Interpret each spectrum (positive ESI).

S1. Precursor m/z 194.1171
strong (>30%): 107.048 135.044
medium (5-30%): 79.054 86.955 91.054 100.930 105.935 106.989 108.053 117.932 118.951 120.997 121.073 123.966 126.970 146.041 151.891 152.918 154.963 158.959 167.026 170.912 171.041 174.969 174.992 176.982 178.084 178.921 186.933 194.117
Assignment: The ion is C11H16NO2+. Much of the strong signal is not assigned to this ion. Retention time: 1.6 min.

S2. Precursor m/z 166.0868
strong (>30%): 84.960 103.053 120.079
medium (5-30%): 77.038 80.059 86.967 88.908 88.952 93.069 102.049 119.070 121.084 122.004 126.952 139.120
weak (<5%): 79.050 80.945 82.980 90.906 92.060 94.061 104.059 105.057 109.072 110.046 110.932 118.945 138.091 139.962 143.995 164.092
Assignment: The ion is C9H12NO2+. A better scan would help confirm this. Retention time: 1.0 min.

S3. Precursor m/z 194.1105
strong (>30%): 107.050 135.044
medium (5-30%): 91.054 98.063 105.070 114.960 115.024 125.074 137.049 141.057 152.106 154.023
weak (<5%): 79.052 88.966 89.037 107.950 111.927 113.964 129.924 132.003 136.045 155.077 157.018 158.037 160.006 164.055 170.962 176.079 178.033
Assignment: No confident match or formula. Retention time: 2.7 min.

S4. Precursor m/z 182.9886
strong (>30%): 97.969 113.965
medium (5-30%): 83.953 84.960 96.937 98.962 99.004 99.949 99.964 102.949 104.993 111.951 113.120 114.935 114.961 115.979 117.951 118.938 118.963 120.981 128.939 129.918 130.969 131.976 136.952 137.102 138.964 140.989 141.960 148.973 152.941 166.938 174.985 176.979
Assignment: Reads as inorganic or metal-containing ion. Retention time: 1.6 min.

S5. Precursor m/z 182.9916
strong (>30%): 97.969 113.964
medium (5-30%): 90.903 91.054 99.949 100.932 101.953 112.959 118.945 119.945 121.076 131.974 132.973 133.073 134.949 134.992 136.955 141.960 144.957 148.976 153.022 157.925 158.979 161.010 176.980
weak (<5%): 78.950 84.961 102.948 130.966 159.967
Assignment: Reads as inorganic or metal-containing ion. Retention time: 2.0 min.

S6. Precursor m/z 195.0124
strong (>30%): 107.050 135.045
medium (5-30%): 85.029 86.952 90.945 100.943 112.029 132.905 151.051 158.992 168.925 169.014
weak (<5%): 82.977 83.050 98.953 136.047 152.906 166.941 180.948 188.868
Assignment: By mass alone: 107.050 C7H7O+. Retention time: 1.3 min.

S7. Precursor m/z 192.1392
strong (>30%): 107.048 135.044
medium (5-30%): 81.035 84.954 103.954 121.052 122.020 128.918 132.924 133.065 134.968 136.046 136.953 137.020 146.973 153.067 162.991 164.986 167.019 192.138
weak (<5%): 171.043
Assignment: Best ion formula, uncertain: C12H18NO+. A better scan would help confirm this. Much of the strong signal is not assigned to this ion. Retention time: 2.3 min.

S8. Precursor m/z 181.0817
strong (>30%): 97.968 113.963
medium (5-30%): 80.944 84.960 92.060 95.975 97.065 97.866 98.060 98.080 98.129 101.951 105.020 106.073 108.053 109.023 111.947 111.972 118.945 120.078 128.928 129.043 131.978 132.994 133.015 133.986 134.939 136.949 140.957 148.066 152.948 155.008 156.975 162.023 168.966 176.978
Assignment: Reads as inorganic or metal-containing ion. A better scan would help confirm this. Retention time: 2.4 min.

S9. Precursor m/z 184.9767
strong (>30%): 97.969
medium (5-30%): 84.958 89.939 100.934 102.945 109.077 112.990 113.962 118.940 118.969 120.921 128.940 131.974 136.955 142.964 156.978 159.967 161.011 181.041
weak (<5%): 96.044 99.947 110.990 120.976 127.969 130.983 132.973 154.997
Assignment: Reads as inorganic or metal-containing ion. Retention time: 1.9 min.

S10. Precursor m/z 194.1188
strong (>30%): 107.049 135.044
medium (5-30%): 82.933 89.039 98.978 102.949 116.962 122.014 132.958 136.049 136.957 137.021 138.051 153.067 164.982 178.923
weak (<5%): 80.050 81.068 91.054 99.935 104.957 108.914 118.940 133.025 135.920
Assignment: The ion is C11H16NO2+. A better scan would help confirm this. Retention time: 2.2 min.
Peaks:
80.050 C5H6N+
89.039 C7H5+
91.054 C7H7+
107.049 C7H7O+ (C4H9NO lost)
135.044 C8H7O2+ (C3H9N lost)

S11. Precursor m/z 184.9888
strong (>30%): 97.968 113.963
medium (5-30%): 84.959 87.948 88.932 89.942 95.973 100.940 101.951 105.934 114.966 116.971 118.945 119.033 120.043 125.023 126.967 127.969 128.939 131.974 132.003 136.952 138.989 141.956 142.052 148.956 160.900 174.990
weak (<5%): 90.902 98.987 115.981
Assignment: Reads as inorganic or metal-containing ion. Retention time: 2.1 min.

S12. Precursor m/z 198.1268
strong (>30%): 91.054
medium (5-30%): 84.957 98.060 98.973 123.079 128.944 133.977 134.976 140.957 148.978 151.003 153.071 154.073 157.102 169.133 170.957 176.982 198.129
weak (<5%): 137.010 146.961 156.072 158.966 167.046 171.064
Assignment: Best ion formula, uncertain: C14H16N+. A better scan would help confirm this. Retention time: 2.6 min.
Peaks:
91.054 C7H7+
157.102 C12H13+ (C2H3N lost)
198.129 C14H16N+ (precursor)

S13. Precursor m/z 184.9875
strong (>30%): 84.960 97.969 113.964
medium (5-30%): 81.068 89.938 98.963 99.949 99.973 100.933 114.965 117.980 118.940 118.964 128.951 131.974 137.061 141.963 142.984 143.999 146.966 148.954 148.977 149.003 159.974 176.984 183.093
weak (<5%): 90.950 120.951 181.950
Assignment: Reads as inorganic or metal-containing ion. Retention time: 1.2 min.

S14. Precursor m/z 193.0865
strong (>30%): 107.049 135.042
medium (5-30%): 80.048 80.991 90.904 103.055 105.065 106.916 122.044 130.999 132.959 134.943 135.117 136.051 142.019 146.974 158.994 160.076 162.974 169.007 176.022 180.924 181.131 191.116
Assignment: The ion is C11H13O3+. A better scan would help confirm this. Much of the strong signal is not assigned to this ion. Retention time: 2.5 min.

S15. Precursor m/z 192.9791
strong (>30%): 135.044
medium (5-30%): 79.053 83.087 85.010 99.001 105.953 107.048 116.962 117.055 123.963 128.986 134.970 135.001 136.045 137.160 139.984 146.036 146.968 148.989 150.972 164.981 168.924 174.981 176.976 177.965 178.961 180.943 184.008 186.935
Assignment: Unknown. Retention time: 1.3 min.

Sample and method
MS platform: maXis
Study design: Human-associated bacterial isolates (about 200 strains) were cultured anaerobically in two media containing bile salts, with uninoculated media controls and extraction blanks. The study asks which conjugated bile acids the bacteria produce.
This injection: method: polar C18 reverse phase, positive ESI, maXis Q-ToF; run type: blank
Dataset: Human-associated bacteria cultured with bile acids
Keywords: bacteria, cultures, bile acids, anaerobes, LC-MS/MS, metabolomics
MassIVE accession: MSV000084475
